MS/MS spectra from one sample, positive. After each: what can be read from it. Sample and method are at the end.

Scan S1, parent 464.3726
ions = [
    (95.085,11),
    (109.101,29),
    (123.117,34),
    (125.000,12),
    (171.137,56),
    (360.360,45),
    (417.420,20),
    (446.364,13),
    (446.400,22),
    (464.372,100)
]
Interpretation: Tentative composition C28H50NO4+. tR 2108 s.
Peaks: m/z 464.372 C28H50NO4+ (precursor) | m/z 446.364 C28H48NO3+ loss of H2O | m/z 360.360 C25H46N+ | m/z 171.137 C10H19O2+ | m/z 123.117 C9H15+ | m/z 109.101 C8H13+ | m/z 95.085 C7H11+

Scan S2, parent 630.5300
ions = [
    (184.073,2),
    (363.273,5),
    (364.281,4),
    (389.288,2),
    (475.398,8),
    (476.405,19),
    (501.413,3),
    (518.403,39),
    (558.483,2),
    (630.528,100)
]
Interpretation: Candidate ion formulas, none certain: C36H72NO7+, score 0.66. Under C36H72NO7+: fragment formulas: 518.403 C28H56NO7+, 501.413 C29H57O6+, 475.398 C27H55O6+, 389.288 C21H41O6+, 363.273 C19H39O6+. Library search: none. tR 2110 s.

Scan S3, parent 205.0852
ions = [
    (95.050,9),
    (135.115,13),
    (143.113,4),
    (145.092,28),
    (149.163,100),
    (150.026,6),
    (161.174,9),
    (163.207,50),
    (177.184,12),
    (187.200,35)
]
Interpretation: Composition C12H13O3+; not identified further. A better scan would help confirm this. Much of the strong signal is not assigned to this ion. tR 2124 s.

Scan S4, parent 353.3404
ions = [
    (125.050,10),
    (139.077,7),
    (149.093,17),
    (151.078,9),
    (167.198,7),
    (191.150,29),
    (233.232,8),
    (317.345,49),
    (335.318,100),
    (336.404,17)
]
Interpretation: Composition C23H45O2+; not identified further. A better scan would help confirm this. Much of the strong signal is not assigned to this ion. tR 2133 s.

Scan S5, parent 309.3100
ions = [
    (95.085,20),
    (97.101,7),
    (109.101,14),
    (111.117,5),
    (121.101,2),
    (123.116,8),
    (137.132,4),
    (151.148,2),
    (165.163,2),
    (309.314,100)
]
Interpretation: Fragments with one fitting formula: 109.101 C8H13+, 97.101 C7H13+, 95.085 C7H11+. Formula: undetermined. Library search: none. tR 2134 s.

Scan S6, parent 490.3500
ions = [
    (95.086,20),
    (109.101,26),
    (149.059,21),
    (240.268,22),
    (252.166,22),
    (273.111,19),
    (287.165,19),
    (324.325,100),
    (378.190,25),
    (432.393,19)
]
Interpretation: Fragments with one fitting formula: 109.101 C8H13+, 95.086 C7H11+. Formula: undetermined. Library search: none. tR 2135 s.

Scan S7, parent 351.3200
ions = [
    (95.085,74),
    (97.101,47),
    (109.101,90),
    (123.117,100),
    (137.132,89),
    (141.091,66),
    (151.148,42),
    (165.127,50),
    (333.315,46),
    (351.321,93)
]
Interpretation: Fragments with one fitting formula: 151.148 C11H19+, 137.132 C10H17+, 123.117 C9H15+, 109.101 C8H13+, 97.101 C7H13+, 95.085 C7H11+. Formula: undetermined. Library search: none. tR 2143 s.

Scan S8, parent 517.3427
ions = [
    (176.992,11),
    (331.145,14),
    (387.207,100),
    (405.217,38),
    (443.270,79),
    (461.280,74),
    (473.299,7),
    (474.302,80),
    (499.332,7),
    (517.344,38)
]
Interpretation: Neutral losses: C4H8 to 461.280. Candidate ion formulas, none certain: C33H45N2O3+, score 0.79. Top candidate: [M+H]+ of C33H44N2O3. Under C33H45N2O3+: peaks explained: 499.332 C33H43N2O2+, 474.302 C31H40NO3+, 461.280 C29H37N2O3+, 443.270 C29H35N2O2+, 405.217 C25H29N2O3+, 387.207 C25H27N2O2+, 331.145 C21H19N2O2+. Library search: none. tR 2144 s.

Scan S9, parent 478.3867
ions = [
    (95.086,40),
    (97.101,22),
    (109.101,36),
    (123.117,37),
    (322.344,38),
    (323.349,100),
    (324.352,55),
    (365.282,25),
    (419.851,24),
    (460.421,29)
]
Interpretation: Tentative composition C29H52NO4+. tR 2146 s.
Peaks: m/z 365.282 C26H37O+ | m/z 322.344 C22H44N+ | m/z 123.117 C9H15+ | m/z 109.101 C8H13+ | m/z 97.101 C7H13+ | m/z 95.086 C7H11+

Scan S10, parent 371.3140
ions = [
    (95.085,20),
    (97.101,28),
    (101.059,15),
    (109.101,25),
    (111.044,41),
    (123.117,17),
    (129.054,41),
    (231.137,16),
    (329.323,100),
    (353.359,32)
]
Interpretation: Composition C22H43O4+; not identified further. A better scan would help confirm this. tR 2157 s.

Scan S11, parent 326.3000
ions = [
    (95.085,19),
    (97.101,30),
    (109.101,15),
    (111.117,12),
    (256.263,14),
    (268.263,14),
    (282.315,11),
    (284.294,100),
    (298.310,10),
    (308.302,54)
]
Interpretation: Fragments with one fitting formula: 111.117 C8H15+, 109.101 C8H13+, 97.101 C7H13+, 95.085 C7H11+. Formula: undetermined. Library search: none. tR 2167 s.

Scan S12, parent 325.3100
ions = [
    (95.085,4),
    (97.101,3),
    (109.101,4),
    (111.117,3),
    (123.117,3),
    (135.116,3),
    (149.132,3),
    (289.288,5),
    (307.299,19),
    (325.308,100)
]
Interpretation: Likely formula C21H40O2 ([M+H]+, ion C21H41O2+). tR 2168 s.
Peaks: m/z 325.308 C21H41O2+ (precursor) | m/z 307.299 C21H39O+ loss of H2O | m/z 289.288 C21H37+ loss of 2 H2O | m/z 149.132 C11H17+ | m/z 135.116 C10H15+ | m/z 123.117 C9H15+ | m/z 111.117 C8H15+ | m/z 109.101 C8H13+ | m/z 97.101 C7H13+ | m/z 95.085 C7H11+

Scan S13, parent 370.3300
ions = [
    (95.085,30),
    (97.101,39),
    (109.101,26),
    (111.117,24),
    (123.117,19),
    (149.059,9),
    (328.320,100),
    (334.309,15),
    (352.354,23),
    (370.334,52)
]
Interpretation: Likely formula C22H43NO3 ([M+H]+, ion C22H44NO3+). tR 2171 s.
Peaks: m/z 370.334 C22H44NO3+ (precursor) | m/z 334.309 C22H40NO+ loss of 2 H2O | m/z 328.320 C20H42NO2+ loss of C2H2O | m/z 123.117 C9H15+ | m/z 111.117 C8H15+ | m/z 109.101 C8H13+ | m/z 97.101 C7H13+ | m/z 95.085 C7H11+

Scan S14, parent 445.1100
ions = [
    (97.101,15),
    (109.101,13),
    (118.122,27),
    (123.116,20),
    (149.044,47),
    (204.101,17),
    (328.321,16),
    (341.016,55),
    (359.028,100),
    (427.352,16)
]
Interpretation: Fragments with one fitting formula: 123.116 C9H15+, 118.122 C6H16NO+, 109.101 C8H13+, 97.101 C7H13+. Candidate ion formulas, none certain: C17H21N2O12+, score 0.10. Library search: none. tR 2174 s.

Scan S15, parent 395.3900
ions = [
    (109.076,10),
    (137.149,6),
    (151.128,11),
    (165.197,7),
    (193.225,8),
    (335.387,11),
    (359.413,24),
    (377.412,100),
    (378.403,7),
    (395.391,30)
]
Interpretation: Composition C26H51O2+; not identified further. A better scan would help confirm this. Much of the strong signal is not assigned to this ion. tR 2180 s.

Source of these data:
Species: Homo sapiens
Acquired on: LTQ Orbitrap Velos
Treatment: icMERS-CoV infection
Material: primary lung fibroblasts
Method: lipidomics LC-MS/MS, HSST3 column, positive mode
Time: 36 h
Data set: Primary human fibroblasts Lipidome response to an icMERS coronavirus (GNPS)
